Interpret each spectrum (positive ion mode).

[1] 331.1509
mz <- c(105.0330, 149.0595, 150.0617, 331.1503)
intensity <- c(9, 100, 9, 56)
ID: Not annotated. RT = 344 s

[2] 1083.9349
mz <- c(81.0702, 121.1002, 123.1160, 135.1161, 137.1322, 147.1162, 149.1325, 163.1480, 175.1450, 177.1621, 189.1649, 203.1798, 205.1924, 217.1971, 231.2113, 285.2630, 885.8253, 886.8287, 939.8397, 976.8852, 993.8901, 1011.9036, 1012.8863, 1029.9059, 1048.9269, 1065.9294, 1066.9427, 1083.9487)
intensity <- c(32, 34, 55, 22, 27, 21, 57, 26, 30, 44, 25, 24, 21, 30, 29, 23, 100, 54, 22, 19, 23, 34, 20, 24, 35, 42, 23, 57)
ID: Small ions: 163.1480 C12H19+, 149.1325 C11H17+, 147.1162 C11H15+, 137.1322 C10H17+, 135.1161 C10H15+, 123.1160 C9H15+, 121.1002 C9H13+, 81.0702 C6H9+. RT = 344 s

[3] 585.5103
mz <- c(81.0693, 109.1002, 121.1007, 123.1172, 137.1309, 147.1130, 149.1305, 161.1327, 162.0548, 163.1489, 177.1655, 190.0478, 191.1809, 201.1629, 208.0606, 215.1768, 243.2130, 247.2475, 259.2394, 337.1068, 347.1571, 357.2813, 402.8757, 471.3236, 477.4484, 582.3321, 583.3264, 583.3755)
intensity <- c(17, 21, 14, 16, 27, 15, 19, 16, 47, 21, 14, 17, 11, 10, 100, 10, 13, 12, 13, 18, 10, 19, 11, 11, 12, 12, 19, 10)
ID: Small ions: 161.1327 C12H17+, 123.1172 C9H15+, 121.1007 C9H13+, 109.1002 C8H13+, 81.0693 C6H9+. RT = 344 s

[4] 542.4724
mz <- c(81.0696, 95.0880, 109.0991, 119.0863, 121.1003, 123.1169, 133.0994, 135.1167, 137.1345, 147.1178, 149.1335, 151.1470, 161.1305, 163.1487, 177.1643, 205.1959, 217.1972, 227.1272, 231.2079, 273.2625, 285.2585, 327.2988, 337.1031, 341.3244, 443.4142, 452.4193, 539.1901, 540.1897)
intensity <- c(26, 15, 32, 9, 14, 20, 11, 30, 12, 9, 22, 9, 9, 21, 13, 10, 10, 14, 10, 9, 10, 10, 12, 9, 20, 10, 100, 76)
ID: Small ions: 151.1470 C11H19+, 135.1167 C10H15+, 123.1169 C9H15+, 121.1003 C9H13+, 81.0696 C6H9+. RT = 345 s

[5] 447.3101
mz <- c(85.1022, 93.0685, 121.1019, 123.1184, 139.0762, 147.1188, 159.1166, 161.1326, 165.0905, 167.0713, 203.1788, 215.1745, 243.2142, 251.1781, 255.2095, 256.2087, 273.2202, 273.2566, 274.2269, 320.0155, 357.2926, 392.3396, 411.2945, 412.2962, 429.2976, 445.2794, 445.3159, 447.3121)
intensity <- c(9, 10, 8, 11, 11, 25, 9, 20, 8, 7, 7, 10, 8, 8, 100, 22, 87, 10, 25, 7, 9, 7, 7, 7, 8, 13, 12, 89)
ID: Small ions: 161.1326 C12H17+, 159.1166 C12H15+. RT = 363 s

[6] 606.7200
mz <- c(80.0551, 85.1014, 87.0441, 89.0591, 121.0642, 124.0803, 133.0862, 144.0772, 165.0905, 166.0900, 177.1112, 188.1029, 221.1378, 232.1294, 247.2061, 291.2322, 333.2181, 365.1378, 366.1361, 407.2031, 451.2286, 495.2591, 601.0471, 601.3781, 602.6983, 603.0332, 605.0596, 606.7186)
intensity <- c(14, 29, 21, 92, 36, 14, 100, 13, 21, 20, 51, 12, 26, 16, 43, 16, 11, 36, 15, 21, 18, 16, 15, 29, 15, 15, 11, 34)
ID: Small ions: 133.0862 C6H13O3+, 89.0591 C4H9O2+, 87.0441 C4H7O2+, 85.1014 C6H13+. Often a marker: 133.0862 (polyethylene glycol unit), 89.0591 (polyethylene glycol unit); isomers are possible. RT = 365 s

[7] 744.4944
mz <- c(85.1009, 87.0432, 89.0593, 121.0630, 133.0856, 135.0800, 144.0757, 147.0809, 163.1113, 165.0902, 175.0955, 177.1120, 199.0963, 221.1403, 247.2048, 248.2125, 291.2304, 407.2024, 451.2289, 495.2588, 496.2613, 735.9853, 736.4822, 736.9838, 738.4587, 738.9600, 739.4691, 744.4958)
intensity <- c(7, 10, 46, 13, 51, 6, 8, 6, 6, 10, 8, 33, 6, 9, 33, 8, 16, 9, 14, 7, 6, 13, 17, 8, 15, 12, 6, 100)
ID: Small ions: 163.1113 C11H15O+, 144.0757 C5H10N3O2+, 133.0856 C6H13O3+, 89.0593 C4H9O2+, 87.0432 C4H7O2+, 85.1009 C6H13+. Often a marker: 133.0856 (polyethylene glycol unit), 89.0593 (polyethylene glycol unit); isomers are possible. RT = 368 s

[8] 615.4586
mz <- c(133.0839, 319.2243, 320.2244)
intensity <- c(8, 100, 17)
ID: Ion formula probably C36H64NaO6+. This scan alone may not settle the call. RT = 379 s

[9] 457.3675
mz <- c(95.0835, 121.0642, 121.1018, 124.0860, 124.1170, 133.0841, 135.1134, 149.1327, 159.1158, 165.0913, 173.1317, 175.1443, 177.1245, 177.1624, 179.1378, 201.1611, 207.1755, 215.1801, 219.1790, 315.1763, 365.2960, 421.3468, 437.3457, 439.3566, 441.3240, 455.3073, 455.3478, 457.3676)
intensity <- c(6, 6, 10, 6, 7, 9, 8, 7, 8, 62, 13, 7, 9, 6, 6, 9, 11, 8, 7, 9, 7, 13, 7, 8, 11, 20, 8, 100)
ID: The ion is C30H49O3+. RT = 380 s

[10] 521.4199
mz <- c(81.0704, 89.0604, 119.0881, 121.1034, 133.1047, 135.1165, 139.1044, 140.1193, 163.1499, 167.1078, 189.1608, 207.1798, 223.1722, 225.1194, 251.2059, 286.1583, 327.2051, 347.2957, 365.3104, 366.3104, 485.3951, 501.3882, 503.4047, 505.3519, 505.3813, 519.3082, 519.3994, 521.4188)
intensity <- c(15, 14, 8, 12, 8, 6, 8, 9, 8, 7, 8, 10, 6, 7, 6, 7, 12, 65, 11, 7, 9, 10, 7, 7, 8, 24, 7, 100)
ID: Ion formula probably C32H57O5+. RT = 422 s

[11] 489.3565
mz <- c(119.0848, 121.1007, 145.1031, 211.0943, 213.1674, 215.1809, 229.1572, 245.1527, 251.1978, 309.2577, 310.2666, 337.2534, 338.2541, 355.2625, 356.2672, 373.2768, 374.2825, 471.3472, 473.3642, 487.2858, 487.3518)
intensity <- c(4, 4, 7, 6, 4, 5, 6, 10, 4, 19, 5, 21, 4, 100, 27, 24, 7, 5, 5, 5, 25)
annotation <- c("C9H11+", "C9H13+", NA, NA, NA, NA, "C16H21O+", "C16H21O2+", NA, "C23H33+", NA, NA, NA, "C24H35O2+", NA, NA, NA, "C30H47O4+ (H2O lost)", NA, NA, NA)
ID: Ion formula probably C30H49O5+. Another ion of the same compound would help confirm this. RT = 425 s

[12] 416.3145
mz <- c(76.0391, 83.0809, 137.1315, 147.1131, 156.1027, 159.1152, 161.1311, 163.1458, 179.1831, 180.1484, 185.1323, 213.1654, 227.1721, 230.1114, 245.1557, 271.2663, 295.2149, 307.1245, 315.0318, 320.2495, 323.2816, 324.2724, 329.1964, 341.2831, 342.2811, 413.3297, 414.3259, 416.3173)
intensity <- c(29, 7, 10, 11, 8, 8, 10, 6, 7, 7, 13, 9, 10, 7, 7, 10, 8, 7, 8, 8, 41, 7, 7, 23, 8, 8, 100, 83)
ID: Neutral losses: C2H5NO2 to 341.2831. Small ions: 137.1315 C10H17+, 76.0391 C2H6NO2+. RT = 425 s

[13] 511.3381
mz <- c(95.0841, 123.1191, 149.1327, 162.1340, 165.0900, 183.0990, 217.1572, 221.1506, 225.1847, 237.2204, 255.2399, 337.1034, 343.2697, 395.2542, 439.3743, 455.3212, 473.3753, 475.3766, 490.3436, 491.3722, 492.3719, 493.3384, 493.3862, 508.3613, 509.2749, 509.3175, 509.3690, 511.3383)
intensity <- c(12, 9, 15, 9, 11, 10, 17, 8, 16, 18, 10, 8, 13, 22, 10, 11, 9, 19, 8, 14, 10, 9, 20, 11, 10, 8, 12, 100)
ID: The ion is C30H48NaO5+. Another ion of the same compound would help confirm this. RT = 425 s

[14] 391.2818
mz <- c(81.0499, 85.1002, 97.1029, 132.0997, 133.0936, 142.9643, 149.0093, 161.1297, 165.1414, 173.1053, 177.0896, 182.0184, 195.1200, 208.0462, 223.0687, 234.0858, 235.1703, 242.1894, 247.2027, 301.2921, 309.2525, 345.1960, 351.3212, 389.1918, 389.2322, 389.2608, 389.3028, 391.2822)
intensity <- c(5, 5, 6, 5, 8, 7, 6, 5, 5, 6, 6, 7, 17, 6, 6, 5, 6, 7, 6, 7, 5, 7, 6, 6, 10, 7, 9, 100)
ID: Small ions: 85.1002 C6H13+. RT = 437 s

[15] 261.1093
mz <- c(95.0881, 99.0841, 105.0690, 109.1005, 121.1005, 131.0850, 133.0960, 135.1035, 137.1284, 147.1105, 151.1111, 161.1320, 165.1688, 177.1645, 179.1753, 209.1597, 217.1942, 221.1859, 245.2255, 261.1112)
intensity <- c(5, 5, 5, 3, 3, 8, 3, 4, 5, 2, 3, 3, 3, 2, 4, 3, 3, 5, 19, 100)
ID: Small ions: 161.1320 C12H17+, 133.0960 C5H13N2O2+, 131.0850 C10H11+, 121.1005 C9H13+, 109.1005 C8H13+, 105.0690 C8H9+. RT = 438 s

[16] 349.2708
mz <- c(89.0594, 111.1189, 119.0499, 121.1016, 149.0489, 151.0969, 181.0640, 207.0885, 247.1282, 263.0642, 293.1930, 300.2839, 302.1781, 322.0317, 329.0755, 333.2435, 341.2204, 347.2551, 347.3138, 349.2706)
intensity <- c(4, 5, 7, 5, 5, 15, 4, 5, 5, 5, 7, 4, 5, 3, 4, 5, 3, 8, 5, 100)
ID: Ion formula probably C20H38NaO3+. Another ion of the same compound would help confirm this. RT = 438 s

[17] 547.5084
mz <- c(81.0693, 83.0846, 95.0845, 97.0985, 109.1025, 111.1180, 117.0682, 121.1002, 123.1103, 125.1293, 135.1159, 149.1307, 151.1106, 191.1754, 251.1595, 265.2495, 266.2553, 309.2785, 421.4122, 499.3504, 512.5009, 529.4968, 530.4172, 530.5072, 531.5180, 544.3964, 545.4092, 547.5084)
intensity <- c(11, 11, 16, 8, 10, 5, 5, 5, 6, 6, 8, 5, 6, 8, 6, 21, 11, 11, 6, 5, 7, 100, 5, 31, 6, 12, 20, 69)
annotation <- c("C6H9+", "C6H11+", "C7H11+", NA, NA, NA, NA, "C9H13+", NA, NA, "C10H15+", NA, "C10H15O+", NA, NA, NA, NA, "C20H37O2+", NA, NA, NA, "C36H65O2+ (H2O lost)", NA, NA, NA, NA, NA, "C36H67O3+ (precursor)")
ID: Ion formula probably C36H67O3+. RT = 460 s

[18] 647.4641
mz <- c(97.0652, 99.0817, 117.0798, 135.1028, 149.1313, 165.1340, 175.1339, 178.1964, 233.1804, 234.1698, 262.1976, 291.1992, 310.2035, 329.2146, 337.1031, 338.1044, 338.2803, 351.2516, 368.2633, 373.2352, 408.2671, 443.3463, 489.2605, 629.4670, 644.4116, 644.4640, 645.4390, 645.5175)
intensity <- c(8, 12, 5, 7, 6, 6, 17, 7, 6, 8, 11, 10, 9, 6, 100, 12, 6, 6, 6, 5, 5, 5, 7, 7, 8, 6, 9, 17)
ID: Small ions: 149.1313 C11H17+, 97.0652 C6H9O+. RT = 476 s

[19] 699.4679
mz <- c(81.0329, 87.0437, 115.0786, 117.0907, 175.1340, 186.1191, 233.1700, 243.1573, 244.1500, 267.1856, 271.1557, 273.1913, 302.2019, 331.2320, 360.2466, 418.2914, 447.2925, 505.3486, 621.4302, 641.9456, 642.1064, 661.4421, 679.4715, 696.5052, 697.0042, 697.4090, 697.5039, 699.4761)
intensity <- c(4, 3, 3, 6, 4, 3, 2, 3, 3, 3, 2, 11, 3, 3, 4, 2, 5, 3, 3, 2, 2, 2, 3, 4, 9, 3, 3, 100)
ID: Small ions: 117.0907 C6H13O2+, 87.0437 C4H7O2+. RT = 485 s

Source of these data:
Sample origin: Homo sapiens
MS platform: maXis
Study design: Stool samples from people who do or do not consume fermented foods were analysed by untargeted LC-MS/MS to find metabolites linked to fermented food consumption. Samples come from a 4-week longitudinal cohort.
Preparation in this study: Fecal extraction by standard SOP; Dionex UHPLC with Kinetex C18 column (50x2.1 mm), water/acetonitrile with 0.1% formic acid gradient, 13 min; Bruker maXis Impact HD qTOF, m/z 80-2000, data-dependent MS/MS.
Run details: material: feces
Data set: Danone fermentation study
MassIVE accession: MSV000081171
